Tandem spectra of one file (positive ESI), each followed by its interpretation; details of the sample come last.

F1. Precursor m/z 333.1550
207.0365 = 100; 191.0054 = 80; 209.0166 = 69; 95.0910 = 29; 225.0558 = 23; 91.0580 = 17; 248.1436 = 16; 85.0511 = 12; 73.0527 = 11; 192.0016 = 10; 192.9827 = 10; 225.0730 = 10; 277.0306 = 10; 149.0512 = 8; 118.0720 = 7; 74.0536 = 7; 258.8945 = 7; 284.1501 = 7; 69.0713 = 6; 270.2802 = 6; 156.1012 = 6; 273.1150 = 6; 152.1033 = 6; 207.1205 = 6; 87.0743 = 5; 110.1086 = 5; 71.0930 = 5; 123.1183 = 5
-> Low-mass fragments fit 123.1183 C9H15+. Formula: undetermined. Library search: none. It comes off at 560 s.

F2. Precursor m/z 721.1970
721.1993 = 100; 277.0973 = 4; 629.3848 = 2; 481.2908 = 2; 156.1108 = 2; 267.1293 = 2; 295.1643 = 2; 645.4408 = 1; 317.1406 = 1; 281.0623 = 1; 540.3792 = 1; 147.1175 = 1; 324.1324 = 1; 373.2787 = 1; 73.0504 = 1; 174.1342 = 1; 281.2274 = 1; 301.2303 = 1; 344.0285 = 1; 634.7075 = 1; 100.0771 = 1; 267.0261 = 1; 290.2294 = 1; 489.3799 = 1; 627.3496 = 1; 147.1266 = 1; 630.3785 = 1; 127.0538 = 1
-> Low-mass fragments fit 147.1175 C11H15+, 100.0771 C5H10NO+. Formula: undetermined. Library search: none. It comes off at 901 s.

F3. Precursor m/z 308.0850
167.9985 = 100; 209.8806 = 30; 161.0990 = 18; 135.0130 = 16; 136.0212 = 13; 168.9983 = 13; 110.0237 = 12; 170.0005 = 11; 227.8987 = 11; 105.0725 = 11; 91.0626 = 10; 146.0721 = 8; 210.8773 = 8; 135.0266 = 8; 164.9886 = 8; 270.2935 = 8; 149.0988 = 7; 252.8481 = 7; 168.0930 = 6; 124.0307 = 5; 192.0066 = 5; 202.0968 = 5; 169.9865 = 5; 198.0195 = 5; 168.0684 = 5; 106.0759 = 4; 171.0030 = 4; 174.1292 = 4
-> Low-mass fragments fit 146.0721 C8H8N3+, 110.0237 C5H4NO2+. Formula: undetermined. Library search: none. It comes off at 585 s.

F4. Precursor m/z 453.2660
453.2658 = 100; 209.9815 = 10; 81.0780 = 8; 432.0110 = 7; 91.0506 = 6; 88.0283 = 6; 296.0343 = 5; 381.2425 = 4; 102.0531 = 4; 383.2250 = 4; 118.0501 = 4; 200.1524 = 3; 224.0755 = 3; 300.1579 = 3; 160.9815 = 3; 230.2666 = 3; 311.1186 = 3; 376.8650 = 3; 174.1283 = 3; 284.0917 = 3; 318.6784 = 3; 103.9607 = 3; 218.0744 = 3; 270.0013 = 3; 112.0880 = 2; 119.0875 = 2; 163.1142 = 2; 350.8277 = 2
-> Low-mass fragments fit 174.1283 C12H16N+, 118.0501 C4H8NO3+. Formula: undetermined. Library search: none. It comes off at 492 s.

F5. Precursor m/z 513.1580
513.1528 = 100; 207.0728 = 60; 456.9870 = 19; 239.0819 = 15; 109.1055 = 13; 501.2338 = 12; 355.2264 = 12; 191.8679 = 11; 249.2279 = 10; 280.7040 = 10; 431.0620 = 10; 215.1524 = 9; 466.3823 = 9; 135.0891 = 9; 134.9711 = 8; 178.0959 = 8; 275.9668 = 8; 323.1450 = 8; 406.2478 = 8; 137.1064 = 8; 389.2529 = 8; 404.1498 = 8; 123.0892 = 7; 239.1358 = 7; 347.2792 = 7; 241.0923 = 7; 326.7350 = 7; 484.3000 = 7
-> Formula: undetermined. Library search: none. It comes off at 811 s.

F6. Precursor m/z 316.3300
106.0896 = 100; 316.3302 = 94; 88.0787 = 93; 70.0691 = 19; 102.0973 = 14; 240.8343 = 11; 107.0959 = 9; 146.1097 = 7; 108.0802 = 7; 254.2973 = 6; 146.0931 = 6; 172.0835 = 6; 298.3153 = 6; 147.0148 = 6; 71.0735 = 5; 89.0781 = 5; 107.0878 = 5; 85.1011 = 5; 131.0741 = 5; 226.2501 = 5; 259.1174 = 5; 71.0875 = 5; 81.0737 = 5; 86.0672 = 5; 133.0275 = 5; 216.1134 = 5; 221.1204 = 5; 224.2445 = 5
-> Low-mass fragments fit 85.1011 C6H13+. Formula: undetermined. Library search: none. It comes off at 931 s.

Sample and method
Source: Rhizoctonia solani
Instrument: Xevo G2 Q-Tof
Preparation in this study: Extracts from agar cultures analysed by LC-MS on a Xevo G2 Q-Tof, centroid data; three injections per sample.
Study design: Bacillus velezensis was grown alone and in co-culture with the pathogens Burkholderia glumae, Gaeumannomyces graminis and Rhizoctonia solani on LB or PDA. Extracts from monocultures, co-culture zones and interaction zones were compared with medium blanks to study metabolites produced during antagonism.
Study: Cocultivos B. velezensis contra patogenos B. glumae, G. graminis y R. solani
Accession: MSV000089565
